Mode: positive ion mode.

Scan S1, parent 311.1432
107.0497 53 C7H7O+
130.0650 100 C9H8N+ (C9H11NO3 lost)
146.0610 36 C9H8NO+ (C9H11NO2 lost)
154.0624 10
158.0612 18 C10H8NO+ (C8H11NO2 lost)
188.0712 27 C11H10NO2+ (C7H9NO lost)
206.0972 16 C15H12N+ (C3H7NO3 lost)
216.0788 10 C16H10N+ (C2H9NO3 lost)
233.0820 11
234.0908 45 C16H12NO+ (C2H7NO2 lost)
Annotation: [M+H]+ of C18H18N2O3; a weak lead is O=C(O)C(Cc1c[nH]c2ccccc12)NCc1ccc(O)cc1 or something close to it. RT = 3.5 min.
Structure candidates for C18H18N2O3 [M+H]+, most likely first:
  O=C(O)C(Cc1c[nH]c2ccccc12)NCc1ccc(O)cc1, p=28%
  O=C(O)C(Cc1c[nH]c2ccccc12)NCc1ccccc1O, p=4%
  something else, p=68%

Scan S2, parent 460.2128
108.0448 7 C6H6NO+
138.0903 30 C8H12NO+
281.0929 13
286.0731 8 C15H12NO5+ (C8H18N2O2 lost)
299.1041 100
300.1053 21
303.1030 9 C20H15O3+ (C3H15N3O4 lost)
304.0796 14 C15H14NO6+ (C8H16N2O lost)
317.1143 56
318.1136 15 C20H16NO3+ (C3H14N2O4 lost)
Annotation: Best ion formula, uncertain: C23H30N3O7+. RT = 3.6 min

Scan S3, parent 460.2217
126.0936 8
137.0585 7
138.0925 19 C8H12NO+
281.0909 11
299.1037 93
300.0968 18
317.1125 100 C19H18NaO3+ (C6H13N3O lost)
318.1166 22
401.1616 44
402.1678 9
Annotation: [M+Na]+ of C25H31N3O4; a weak lead is Dicoumaroyl Spermidine, O=C(C=Cc1ccc(O)cc1)NCCCCNCCCNC(=O)C=Cc1ccc(O)cc1 or something close to it. This ion alone may not settle the call. RT = 3.7 min

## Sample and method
Sample origin: Homo sapiens
MS platform: maXis
Study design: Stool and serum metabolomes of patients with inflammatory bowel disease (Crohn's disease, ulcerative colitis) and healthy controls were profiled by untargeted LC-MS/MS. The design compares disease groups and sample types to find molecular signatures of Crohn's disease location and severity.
This injection: clinical group: ulcerative colitis; material: feces
Project: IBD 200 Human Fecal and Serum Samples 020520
